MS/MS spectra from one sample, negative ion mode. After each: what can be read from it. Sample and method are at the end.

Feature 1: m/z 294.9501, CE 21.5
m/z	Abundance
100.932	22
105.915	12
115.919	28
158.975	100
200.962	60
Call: Likely inorganic or metal-containing ion. (p = 0.80). Retention time: 22.1 min.

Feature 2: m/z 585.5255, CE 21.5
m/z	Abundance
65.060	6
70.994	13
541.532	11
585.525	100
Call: Tentative composition C39H69O3-. This scan alone may not settle the call. Retention time: 22.1 min.

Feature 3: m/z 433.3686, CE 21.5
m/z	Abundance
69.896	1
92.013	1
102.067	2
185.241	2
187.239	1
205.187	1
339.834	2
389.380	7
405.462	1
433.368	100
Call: Tentative composition C28H49O3-. Retention time: 22.1 min.

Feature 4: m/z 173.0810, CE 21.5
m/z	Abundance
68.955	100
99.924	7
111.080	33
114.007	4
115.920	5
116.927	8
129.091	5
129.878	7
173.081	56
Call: Likely inorganic or metal-containing ion. This scan alone may not settle the call. (p = 0.78). Retention time: 22.1 min.

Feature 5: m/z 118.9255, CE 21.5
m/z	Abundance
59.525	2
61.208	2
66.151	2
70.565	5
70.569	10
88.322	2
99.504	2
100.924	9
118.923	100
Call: Likely inorganic or metal-containing ion. This scan alone may not settle the call. (p = 0.78) The spectrum may be mixed. Retention time: 22.0 min.

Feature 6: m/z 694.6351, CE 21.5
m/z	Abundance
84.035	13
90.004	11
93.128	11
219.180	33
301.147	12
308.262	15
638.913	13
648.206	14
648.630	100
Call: Tentative composition C43H84NO5-. Retention time: 22.1 min.

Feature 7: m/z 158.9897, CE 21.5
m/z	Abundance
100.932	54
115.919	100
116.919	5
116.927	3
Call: Likely inorganic or metal-containing ion. (p = 0.80) The spectrum may be mixed. Retention time: 22.1 min.

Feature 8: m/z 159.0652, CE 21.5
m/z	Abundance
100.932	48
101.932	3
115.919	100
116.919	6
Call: Likely inorganic or metal-containing ion. (p = 0.80) The spectrum may be mixed. Retention time: 22.1 min.

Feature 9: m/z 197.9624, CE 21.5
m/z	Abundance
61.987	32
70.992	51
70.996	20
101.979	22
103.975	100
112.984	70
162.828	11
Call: Likely inorganic or metal-containing ion. (p = 0.80). Retention time: 22.1 min.

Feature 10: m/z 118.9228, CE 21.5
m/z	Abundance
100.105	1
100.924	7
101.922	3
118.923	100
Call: Likely inorganic or metal-containing ion. This scan alone may not settle the call. (p = 0.78) The spectrum may be mixed. Retention time: 22.1 min.

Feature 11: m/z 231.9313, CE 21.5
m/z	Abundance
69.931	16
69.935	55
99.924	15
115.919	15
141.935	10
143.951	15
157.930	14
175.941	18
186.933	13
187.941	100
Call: Likely inorganic or metal-containing ion. (p = 0.80). Retention time: 22.1 min.

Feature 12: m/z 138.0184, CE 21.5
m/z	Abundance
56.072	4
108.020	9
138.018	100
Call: Likely inorganic or metal-containing ion. This scan alone may not settle the call. (p = 0.78). Retention time: 22.1 min.

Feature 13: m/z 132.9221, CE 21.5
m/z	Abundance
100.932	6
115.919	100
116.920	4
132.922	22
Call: Likely inorganic or metal-containing ion. This scan alone may not settle the call. (p = 0.74). Retention time: 22.1 min.

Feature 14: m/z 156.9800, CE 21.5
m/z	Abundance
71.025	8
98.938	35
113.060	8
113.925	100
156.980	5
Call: Likely inorganic or metal-containing ion. (p = 0.80). Retention time: 22.1 min.

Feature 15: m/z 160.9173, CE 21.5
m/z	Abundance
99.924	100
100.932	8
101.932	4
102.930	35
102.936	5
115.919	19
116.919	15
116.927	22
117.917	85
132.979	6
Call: Likely inorganic or metal-containing ion. (p = 0.80) The spectrum may be mixed. Retention time: 22.1 min.

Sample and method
Source: Solanum lycopersicum
Acquired on: Thermo Q Exactive Plus Orbitrap
Study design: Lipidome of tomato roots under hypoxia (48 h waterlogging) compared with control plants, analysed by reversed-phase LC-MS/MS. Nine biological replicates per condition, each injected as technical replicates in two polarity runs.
This injection: treatment: hypoxia (48 h waterlogging); extract: isopropanol/chloroform/methanol lipid extraction; material: roots; method: C30 reversed phase, negative mode; strain: Moneymaker
Dataset: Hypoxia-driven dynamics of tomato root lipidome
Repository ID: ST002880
